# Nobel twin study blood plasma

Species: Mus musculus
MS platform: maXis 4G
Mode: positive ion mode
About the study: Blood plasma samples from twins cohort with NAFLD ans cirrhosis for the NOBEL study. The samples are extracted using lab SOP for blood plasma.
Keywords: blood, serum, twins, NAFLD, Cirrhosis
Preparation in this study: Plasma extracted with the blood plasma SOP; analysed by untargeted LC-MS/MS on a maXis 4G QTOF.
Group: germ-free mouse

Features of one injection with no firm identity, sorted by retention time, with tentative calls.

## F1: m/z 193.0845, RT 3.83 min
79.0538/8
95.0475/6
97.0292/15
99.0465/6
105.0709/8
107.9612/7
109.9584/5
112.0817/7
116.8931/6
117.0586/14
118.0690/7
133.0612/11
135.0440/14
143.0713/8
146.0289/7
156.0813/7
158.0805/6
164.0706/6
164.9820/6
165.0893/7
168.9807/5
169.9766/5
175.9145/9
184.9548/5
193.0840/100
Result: Tentative composition C9H14NaO3+. Another ion of the same compound would help confirm this.

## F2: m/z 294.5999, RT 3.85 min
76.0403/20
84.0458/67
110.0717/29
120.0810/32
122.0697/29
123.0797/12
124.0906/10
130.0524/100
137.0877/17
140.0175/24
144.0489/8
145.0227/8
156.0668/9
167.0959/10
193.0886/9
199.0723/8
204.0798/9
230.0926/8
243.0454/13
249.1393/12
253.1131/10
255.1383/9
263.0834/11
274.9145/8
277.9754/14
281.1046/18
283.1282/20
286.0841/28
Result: Fragments with one fitting formula: 84.0458 C4H6NO+, 76.0403 C2H6NO2+.

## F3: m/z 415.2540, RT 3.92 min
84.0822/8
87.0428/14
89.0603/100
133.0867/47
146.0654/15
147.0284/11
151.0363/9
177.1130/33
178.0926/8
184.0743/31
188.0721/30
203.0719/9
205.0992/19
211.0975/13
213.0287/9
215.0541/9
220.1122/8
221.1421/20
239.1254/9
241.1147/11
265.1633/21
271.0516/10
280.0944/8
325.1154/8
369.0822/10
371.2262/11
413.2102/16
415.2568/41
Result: Fragments with one fitting formula: 89.0603 C4H9O2+. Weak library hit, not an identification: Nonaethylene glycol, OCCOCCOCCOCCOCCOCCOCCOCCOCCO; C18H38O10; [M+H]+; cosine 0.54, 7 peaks.

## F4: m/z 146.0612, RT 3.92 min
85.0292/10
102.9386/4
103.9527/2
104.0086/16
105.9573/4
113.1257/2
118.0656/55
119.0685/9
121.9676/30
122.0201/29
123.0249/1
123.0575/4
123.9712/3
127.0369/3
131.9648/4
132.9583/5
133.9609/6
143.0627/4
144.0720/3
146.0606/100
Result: Fragments with one fitting formula: 118.0656 C8H8N+.

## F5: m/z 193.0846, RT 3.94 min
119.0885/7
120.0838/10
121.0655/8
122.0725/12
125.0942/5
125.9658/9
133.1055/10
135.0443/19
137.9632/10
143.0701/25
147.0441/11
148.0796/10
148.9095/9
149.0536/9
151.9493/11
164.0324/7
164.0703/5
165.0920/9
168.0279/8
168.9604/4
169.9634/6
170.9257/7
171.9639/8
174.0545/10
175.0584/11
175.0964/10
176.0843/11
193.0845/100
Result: Neutral losses: CO to 165.0920, C2H6O to 147.0441.

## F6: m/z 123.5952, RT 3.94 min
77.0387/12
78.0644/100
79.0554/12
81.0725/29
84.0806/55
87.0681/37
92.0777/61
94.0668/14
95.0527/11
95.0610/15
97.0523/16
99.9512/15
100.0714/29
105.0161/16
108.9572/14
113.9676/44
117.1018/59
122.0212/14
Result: Unknown.

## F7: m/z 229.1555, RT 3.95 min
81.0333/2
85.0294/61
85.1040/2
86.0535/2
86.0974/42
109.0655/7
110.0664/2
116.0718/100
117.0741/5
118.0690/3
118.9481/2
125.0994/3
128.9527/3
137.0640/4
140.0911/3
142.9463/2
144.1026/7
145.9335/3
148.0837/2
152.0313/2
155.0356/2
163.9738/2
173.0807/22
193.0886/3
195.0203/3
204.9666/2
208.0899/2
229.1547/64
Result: Ranked ion formulas (unconfirmed): C11H21N2O3+ (51% of fragment height). The first would be C11H20N2O3 as [M+H]+. Under C11H21N2O3+: peaks explained: 144.1026 C7H14NO2+, 116.0718 C5H10NO2+, 109.0655 C7H9O+, 86.0974 C5H12N+, 85.0294 C4H5O2+.

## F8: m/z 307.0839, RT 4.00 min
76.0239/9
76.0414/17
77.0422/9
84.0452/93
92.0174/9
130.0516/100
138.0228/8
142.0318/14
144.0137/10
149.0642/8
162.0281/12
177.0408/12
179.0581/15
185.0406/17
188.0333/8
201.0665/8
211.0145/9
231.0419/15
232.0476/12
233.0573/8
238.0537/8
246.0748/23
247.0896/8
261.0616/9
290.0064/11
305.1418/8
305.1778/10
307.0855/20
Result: Fragments with one fitting formula: 84.0452 C4H6NO+.

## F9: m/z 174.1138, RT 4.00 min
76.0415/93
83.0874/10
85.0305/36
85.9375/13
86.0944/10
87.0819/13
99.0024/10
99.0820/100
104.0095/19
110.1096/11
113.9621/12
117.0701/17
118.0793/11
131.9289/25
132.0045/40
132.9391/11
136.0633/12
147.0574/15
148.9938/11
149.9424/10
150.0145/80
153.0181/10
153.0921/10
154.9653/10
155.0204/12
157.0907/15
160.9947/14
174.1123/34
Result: Neutral losses: C2H5NO2 to 99.0820. Fragments with one fitting formula: 117.0701 C9H9+, 99.0820 C6H11O+.

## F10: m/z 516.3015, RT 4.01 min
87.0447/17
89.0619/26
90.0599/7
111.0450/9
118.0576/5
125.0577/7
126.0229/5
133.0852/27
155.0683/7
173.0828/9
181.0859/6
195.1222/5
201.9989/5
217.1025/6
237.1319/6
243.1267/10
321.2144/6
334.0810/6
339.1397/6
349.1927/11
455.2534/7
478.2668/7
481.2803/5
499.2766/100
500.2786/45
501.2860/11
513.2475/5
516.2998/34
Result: Tentative composition C26H46NO7S+. This scan alone may not settle the call. Confidence 0.82.
Peak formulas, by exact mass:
  87.0447 = C4H7O2+
  111.0450 = C6H7O2+
  126.0229 = C2H8NO3S+
  173.0828 = C8H13O4+
  195.1222 = C12H19S+
  201.9989 = C6H4NO7+
  217.1025 = C17H13+
  237.1319 = C14H21OS+
  499.2766 = C26H43O7S+ (loss of NH3)
  516.2998 = C26H46NO7S+ (precursor)
Candidates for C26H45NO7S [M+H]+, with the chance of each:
  taurohyocholic acid, CC(CCC(=O)NCCS(=O)(=O)O)C1CCC2C3C(O)C(O)C4CC(O)CCC4(C)C3CCC12C 0.13
  CC(CCC(=O)NCCS(=O)(=O)O)C1CCC2C3(O)CCC4CC(O)CCC4(C)C3CC(O)C12C 0.08
  none of these 0.79

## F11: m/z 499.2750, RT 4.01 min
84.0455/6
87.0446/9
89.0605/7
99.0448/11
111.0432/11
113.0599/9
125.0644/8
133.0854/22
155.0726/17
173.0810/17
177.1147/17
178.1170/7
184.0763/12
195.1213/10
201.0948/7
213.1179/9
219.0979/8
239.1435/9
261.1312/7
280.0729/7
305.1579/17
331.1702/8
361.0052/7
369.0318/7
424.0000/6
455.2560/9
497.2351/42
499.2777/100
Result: Tentative composition C22H43O12+. This scan alone may not settle the call.

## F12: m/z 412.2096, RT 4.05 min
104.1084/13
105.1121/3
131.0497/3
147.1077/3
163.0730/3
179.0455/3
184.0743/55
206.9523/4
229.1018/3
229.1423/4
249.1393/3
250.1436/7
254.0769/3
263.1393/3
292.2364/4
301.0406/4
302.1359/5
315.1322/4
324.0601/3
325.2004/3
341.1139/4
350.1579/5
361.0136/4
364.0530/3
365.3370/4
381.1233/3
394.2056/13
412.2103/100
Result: Tentative composition C17H35NO8P+. Confidence 0.66.
Peak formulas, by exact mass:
  104.1084 = C5H14NO+
  131.0497 = C9H7O+
  184.0743 = C5H15NO4P+
  412.2103 = C17H35NO8P+ (precursor)

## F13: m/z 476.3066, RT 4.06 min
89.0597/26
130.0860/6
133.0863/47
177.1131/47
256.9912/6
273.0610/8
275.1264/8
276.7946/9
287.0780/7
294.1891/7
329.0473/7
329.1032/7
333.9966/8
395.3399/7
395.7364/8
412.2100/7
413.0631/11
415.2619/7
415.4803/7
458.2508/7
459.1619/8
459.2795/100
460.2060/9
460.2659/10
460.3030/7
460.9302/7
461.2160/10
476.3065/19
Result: Tentative composition C20H46NO11+.

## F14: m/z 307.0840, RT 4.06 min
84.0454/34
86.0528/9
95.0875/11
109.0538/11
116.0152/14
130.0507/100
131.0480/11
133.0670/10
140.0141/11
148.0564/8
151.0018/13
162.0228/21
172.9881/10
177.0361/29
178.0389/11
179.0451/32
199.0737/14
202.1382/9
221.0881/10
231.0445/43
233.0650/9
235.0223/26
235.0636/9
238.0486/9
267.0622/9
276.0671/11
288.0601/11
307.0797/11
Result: Fragments with one fitting formula: 84.0454 C4H6NO+.

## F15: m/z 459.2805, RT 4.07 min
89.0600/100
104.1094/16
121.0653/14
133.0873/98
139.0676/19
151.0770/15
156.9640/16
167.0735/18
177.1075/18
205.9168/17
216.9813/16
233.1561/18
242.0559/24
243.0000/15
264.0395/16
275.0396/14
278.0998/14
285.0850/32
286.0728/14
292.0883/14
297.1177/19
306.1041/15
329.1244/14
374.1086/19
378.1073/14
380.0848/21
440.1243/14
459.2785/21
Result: Tentatively decaethylene glycol, OCCOCCOCCOCCOCCOCCOCCOCCOCCOCCO (C20H42O11, [M+H]+). Some main peaks are unassigned, so the spectrum may be mixed.

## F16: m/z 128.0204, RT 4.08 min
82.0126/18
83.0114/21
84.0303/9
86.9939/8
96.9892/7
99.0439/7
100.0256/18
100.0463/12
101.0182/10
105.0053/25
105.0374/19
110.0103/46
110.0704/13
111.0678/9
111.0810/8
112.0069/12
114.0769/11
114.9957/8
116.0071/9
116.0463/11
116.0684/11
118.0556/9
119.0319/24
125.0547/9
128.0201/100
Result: Neutral losses: H2O to 110.0103, CO to 100.0256, CO2 to 84.0303.

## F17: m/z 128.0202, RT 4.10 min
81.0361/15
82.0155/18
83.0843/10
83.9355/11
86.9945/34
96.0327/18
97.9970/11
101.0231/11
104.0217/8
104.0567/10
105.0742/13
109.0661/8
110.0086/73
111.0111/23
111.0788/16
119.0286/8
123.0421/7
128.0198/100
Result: Neutral losses: CH2O2 to 82.0155.

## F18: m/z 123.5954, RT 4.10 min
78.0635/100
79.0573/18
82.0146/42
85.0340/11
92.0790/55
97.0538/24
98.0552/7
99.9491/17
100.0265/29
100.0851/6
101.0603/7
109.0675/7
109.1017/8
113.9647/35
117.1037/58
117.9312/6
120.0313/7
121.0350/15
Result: No confident match or formula.

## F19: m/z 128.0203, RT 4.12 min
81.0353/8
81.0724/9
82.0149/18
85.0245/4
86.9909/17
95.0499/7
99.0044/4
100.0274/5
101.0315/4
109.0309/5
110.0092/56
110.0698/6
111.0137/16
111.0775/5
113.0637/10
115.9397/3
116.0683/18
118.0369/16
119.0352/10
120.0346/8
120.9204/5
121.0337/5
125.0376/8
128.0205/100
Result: Neutral losses: H2O to 110.0092, CH2O2 to 82.0149.
